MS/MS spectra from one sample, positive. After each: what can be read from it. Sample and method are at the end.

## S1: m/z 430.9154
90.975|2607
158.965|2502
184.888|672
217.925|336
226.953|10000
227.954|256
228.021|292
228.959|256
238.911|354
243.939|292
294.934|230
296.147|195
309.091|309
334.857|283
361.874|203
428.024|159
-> Likely inorganic or metal-containing ion. RT = 450 s

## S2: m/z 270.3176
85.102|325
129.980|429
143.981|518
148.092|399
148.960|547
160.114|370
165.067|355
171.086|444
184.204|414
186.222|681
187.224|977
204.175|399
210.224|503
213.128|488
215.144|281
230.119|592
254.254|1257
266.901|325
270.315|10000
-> The ion is C18H40N+. This scan alone may not settle the call. RT = 450 s

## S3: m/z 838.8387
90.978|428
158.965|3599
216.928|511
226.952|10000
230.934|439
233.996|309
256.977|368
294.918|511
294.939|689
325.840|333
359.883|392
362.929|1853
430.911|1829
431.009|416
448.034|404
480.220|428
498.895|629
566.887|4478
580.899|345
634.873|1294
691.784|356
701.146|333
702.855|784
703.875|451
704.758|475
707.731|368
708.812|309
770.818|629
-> Likely salt cluster ion: C12H8O20F6Na11+. RT = 449 s

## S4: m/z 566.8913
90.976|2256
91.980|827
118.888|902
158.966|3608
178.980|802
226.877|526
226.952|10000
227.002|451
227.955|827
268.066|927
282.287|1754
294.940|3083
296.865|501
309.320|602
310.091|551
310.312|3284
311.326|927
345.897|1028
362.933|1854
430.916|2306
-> Likely inorganic or metal-containing ion. This scan alone may not settle the call. RT = 449 s

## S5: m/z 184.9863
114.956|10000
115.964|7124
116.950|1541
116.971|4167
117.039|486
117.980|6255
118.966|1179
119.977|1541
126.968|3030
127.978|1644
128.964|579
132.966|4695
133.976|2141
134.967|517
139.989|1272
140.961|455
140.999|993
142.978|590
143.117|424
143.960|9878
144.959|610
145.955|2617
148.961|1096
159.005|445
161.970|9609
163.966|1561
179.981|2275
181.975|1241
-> Likely inorganic or metal-containing ion. RT = 451 s

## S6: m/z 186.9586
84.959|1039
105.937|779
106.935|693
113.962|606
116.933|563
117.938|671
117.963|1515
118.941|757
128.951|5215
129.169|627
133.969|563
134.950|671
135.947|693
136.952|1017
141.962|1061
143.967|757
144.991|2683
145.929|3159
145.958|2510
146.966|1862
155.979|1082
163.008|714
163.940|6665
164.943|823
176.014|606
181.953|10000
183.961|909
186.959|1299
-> Likely inorganic or metal-containing ion. RT = 457 s

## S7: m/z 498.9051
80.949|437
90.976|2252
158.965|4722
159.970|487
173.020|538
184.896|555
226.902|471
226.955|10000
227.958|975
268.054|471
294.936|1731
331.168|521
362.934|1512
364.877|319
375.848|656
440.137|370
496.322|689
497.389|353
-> Likely inorganic or metal-containing ion. RT = 449 s

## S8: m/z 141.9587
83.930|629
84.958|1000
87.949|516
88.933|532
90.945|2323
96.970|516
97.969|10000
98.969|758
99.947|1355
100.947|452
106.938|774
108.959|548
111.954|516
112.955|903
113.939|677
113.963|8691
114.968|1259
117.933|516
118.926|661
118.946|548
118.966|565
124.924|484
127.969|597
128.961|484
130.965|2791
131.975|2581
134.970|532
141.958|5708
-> Likely inorganic or metal-containing ion. RT = 454 s

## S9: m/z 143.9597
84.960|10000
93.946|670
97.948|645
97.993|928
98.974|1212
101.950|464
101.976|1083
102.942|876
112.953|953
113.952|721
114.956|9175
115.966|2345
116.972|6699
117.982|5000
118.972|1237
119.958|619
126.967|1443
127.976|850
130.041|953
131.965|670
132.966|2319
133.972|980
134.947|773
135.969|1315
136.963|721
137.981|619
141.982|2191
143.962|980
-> Likely inorganic or metal-containing ion. RT = 452 s

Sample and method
Sample origin: Homo sapiens
MS platform: maXis
Study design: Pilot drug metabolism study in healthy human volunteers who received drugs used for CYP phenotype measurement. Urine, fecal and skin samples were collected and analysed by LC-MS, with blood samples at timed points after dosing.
Sample metadata: run type: standard
Study: DrugMetabolism
Keywords: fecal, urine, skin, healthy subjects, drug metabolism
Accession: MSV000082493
